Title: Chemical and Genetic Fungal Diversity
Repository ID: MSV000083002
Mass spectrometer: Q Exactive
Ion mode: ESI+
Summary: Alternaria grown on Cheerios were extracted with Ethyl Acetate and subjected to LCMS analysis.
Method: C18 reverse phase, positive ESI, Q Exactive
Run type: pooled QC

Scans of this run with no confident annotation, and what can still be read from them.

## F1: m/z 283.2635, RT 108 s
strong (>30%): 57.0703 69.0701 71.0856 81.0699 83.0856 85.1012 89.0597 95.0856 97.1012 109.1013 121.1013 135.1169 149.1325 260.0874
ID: The ion is C18H35O2+.
Peak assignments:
57.0703 C4H9+
69.0701 C5H9+
71.0856 C5H11+
81.0699 C6H9+
83.0856 C6H11+
85.1012 C6H13+
95.0856 C7H11+
97.1012 C7H13+
109.1013 C8H13+
121.1013 C9H13+
135.1169 C10H15+
149.1325 C11H17+

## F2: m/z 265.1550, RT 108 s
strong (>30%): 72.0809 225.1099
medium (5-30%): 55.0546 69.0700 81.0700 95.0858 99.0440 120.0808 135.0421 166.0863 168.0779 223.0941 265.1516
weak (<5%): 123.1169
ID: Tentatively Valylphenylalanine, CC(C)C(N)C(=O)NC(Cc1ccccc1)C(=O)O or a related isomer (C14H20N2O3, [M+H]+).
Peak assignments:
55.0546 C4H7+
69.0700 C5H9+
72.0809 C4H10N+
81.0700 C6H9+
95.0858 C7H11+
99.0440 C5H7O2+
120.0808 C8H10N+
123.1169 C9H15+
166.0863 C9H12NO2+ (C5H9NO lost)
Candidates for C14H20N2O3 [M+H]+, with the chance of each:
Valylphenylalanine, CC(C)C(N)C(=O)NC(Cc1ccccc1)C(=O)O, p=0.56
something else, p=0.44

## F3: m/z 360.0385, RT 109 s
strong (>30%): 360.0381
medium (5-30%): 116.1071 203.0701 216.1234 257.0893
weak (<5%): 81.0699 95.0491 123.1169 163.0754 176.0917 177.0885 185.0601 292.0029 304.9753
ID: By mass alone: 123.1169 C9H15+, 116.1071 C6H14NO+, 95.0491 C6H7O+, 81.0699 C6H9+.

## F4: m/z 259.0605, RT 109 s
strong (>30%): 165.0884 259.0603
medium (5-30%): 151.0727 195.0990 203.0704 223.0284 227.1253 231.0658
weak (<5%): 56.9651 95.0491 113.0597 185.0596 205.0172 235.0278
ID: The ion is C14H11O5+. This scan alone may not settle the call.

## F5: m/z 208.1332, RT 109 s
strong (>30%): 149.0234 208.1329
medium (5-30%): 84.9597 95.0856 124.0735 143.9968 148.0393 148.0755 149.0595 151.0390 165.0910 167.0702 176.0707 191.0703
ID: Tentative composition C12H18NO2+. This scan alone may not settle the call.

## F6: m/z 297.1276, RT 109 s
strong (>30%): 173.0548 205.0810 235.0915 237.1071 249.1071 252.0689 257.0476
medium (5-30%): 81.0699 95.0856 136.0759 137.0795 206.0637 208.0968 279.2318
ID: Tentative composition C9H18N6NaO4+.
Peak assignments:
137.0795 C4H10N4Na+
205.0810 C6H10N6NaO+ (C3H8O3 lost)
235.0915 C7H12N6NaO2+ (C2H6O2 lost)
237.1071 C7H14N6NaO2+ (C2H4O2 lost)
249.1071 C8H14N6NaO2+ (CH4O2 lost)
Candidates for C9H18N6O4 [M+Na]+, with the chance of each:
COCNc1nc(NCOC)nc(N(CO)CO)n1, p=0.08
COCN(COC)c1nc(N)nc(N(CO)CO)n1, p=0.07
COCN(CO)c1nc(N)nc(N(CO)COC)n1 (in silico), p=0.07
something else, p=0.78

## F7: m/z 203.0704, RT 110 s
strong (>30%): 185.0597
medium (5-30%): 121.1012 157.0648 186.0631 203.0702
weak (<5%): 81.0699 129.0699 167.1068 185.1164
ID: C12H11O3+; most likely C12H10O3 as [M+H]+. No structure assigned.
Peak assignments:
157.0648 C11H9O+ (CH2O2 lost)
185.0597 C12H9O2+ (H2O lost)
203.0702 C12H11O3+ (precursor)

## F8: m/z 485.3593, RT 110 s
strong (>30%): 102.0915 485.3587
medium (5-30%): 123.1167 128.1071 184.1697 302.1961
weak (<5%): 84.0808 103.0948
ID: Likely CC1(C)CC(OC(=O)CCC(=O)OC2CC(C)(C)N(CCO)C(C)(C)C2)CC(C)(C)N1CCO (C26H48N2O6, [M+H]+).
Peak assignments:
102.0915 C5H12NO+
123.1167 C9H15+
128.1071 C7H14NO+
184.1697 C11H22NO+
302.1961 C15H28NO5+
485.3587 C26H49N2O6+ (precursor)
Candidates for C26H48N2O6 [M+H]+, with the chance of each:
CC1(C)CC(OC(=O)CCC(=O)OC2CC(C)(C)N(CCO)C(C)(C)C2)CC(C)(C)N1CCO, p=0.72
CCON1C(C)(C)CC(OC(=O)CCC(=O)OC2CC(C)(C)N(OCC)C(C)(C)C2)CC1(C)C, p=0.04
something else, p=0.24

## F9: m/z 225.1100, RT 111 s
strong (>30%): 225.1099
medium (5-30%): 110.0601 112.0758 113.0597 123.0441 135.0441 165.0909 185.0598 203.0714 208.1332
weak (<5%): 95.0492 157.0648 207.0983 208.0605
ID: Tentative composition C10H18NaO4+. This scan alone may not settle the call.

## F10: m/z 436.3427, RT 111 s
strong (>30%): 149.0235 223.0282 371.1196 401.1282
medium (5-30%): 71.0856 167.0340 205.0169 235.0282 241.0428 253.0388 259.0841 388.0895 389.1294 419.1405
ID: C26H46NO4+; most likely C26H42O4 as [M+NH4]+. No structure assigned.

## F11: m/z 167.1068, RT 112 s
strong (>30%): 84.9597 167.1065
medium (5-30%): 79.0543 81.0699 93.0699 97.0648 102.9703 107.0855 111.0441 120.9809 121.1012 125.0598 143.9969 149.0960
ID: C10H15O2+; most likely C10H14O2 as [M+H]+. No structure assigned.

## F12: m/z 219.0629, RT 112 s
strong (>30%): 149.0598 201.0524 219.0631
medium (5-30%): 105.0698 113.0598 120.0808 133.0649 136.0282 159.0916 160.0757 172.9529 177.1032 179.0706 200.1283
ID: Mass differences fit H2O to 201.0524. By mass alone: 113.0598 C6H9O2+, 105.0698 C8H9+.

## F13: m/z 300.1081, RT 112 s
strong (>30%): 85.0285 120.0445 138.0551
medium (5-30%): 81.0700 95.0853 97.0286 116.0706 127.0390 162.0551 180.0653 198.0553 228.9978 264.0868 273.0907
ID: Tentatively O=C(O)c1ccccc1NC1OC(CO)C(O)C(O)C1O or a related isomer (C13H17NO7, [M+H]+).
Peak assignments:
81.0700 C6H9+
85.0285 C4H5O2+
95.0853 C7H11+
97.0286 C5H5O2+
116.0706 C5H10NO2+
120.0445 C7H6NO+
127.0390 C6H7O3+
138.0551 C7H8NO2+
162.0551 C9H8NO2+
180.0653 C9H10NO3+
198.0553 C12H8NO2+
264.0868 C13H14NO5+ (2 H2O lost)
Candidates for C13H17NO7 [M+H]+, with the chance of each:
O=C(O)c1ccccc1NC1OC(CO)C(O)C(O)C1O, p=0.35
anthraniloyl-O-glucose, Nc1ccccc1C(=O)OC1OC(CO)C(O)C(O)C1O, p=0.06
2-[(3,4,5,6-tetrahydroxy-2-oxohexyl)amino]benzoic acid, O=C(O)c1ccccc1NCC(=O)C(O)C(O)C(O)CO, p=0.04
something else, p=0.55

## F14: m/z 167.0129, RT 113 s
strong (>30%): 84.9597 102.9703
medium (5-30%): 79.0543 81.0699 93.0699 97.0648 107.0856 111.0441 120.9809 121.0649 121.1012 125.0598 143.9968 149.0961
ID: Likely calcium adduct ion: CaC5H7N2O2+. This scan alone may not settle the call.

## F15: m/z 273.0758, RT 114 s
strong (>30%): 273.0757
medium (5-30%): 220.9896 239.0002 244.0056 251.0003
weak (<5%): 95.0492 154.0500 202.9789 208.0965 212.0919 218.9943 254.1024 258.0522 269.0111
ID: The ion is C15H13O5+. This scan alone may not settle the call.

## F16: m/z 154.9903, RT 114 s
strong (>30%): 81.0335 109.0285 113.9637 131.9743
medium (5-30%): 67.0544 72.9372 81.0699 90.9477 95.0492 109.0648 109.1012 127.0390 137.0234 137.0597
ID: Likely iron adduct ion: FeC4H7N2O+.

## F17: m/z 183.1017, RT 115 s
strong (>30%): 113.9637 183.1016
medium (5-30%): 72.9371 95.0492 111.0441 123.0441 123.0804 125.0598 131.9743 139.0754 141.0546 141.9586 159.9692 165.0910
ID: C10H15O3+; most likely C10H14O3 as [M+H]+. No structure assigned.
Peak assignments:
95.0492 C6H7O+ (C4H8O2 lost)
111.0441 C6H7O2+ (C4H8O lost)
123.0441 C7H7O2+ (C3H8O lost)
123.0804 C8H11O+ (C2H4O2 lost)
125.0598 C7H9O2+ (C3H6O lost)
139.0754 C8H11O2+ (C2H4O lost)
141.0546 C7H9O3+ (C3H6 lost)
165.0910 C10H13O2+ (H2O lost)
183.1016 C10H15O3+ (precursor)

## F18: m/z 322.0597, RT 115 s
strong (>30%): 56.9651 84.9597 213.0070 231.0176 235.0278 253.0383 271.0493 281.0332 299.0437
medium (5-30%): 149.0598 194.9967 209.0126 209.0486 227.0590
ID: Likely calcium adduct ion: CaC13H16NO6+.

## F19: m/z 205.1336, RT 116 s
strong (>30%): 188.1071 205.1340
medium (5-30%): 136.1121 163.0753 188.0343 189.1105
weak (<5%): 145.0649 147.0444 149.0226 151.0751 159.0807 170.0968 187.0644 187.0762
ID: Tentative composition C12H17N2O+.
Peak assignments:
136.1121 C9H14N+ (C3H3NO lost)
188.1071 C12H14NO+ (NH3 lost)
205.1340 C12H17N2O+ (precursor)

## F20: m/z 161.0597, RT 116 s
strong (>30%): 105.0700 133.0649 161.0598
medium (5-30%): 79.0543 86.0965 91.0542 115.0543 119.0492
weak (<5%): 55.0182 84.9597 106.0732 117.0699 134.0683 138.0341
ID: Mass differences fit CO to 133.0649, C2H2O to 119.0492, CH2O2 to 115.0543. By mass alone: 117.0699 C9H9+, 115.0543 C9H7+, 105.0700 C8H9+, 91.0542 C7H7+, 86.0965 C5H12N+, 79.0543 C6H7+, 55.0182 C3H3O+.

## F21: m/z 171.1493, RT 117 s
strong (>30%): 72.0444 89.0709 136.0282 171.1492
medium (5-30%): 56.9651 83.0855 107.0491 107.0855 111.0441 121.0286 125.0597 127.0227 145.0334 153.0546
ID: Tentative composition C9H19N2O+.

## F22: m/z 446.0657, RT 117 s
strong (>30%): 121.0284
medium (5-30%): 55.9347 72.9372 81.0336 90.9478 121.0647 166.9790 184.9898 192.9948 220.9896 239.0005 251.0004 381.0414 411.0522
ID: Candidate ion formulas, none certain: C19H16N3O8S+ (83% of fragment height). Under C19H16N3O8S+: fragment formulas: 251.0004 C11H7O5S+, 239.0005 C10H7O5S+, 192.9948 C9H5O3S+, 184.9898 C7H5O4S+, 121.0647 C8H9O+, 121.0284 C7H5O2+, 81.0336 C5H5O+.

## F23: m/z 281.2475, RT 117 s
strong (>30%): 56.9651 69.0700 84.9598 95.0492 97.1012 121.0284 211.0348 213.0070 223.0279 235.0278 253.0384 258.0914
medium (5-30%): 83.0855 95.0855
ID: The ion is C18H33O2+. This scan alone may not settle the call. Some main peaks are unassigned, so the spectrum may be mixed.

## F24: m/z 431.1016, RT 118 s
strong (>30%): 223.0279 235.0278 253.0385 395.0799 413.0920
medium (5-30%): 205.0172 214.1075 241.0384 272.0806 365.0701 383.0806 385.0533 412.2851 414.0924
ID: Candidate ion formulas, none certain: C19H19N4O6S+ (80% of fragment height). Top candidate: [M+H]+ of C19H18N4O6S. Under C19H19N4O6S+: assigned ions: 413.0920 C19H17N4O5S+, 395.0799 C19H15N4O4S+, 383.0806 C18H15N4O4S+, 365.0701 C18H13N4O3S+, 253.0385 C9H9N4O3S+, 241.0384 C8H9N4O3S+. Mass differences fit H2O to 413.0920, 2 H2O to 395.0799.

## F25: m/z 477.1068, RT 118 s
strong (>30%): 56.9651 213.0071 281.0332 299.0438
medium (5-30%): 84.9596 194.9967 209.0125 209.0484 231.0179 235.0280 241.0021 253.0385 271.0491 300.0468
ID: Reads as metal adduct ion.

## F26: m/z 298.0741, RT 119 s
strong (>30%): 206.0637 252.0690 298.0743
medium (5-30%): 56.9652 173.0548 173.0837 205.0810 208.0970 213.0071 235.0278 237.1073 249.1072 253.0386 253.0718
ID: C13H16NO5S+; most likely C13H15NO5S as [M+H]+. No structure assigned. This scan alone may not settle the call.
Peak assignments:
206.0637 C11H12NOS+ (C2H4O4 lost)
208.0970 C11H14NO3+ (C2H2O2S lost)
252.0690 C12H14NO3S+ (CH2O2 lost)
298.0743 C13H16NO5S+ (precursor)

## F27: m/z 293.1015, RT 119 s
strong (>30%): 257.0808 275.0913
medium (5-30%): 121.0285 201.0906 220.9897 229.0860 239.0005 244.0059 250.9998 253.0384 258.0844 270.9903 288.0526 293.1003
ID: [M+H]+ of C15H16O6; best candidate, uncertain: Altenuene, COc1cc(O)c2c(c1)C1=CC(O)C(O)CC1(C)OC2=O. This scan alone may not settle the call.
Peak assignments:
121.0285 C7H5O2+
201.0906 C13H13O2+ (C2H4O4 lost)
229.0860 C14H13O3+ (CH2O2 + H2O lost)
257.0808 C15H13O4+ (2 H2O lost)
275.0913 C15H15O5+ (H2O lost)
293.1003 C15H17O6+ (precursor)
Candidates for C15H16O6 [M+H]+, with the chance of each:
Altenuene, COc1cc(O)c2c(c1)C1=CC(O)C(O)CC1(C)OC2=O, p=0.56
something else, p=0.44

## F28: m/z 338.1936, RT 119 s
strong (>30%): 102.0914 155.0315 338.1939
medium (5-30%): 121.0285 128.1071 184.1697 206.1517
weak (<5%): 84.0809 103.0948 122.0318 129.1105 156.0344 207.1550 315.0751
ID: Tentative composition C16H29NNaO5+.
Peak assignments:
102.0914 C5H12NO+
121.0285 C7H5O2+
128.1071 C7H14NO+
155.0315 C5H8NaO4+
184.1697 C11H22NO+
206.1517 C11H21NNaO+
338.1939 C16H29NNaO5+ (precursor)
Candidates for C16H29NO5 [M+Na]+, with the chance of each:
COC(=O)CCC(=O)OC1CC(C)(C)N(CCO)C(C)(C)C1 (in silico), p=0.12
something else, p=0.88

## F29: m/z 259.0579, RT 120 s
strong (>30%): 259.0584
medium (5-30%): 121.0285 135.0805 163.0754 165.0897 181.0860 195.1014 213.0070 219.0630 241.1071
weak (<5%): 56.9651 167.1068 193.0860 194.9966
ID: By mass alone: 135.0805 C9H11O+.
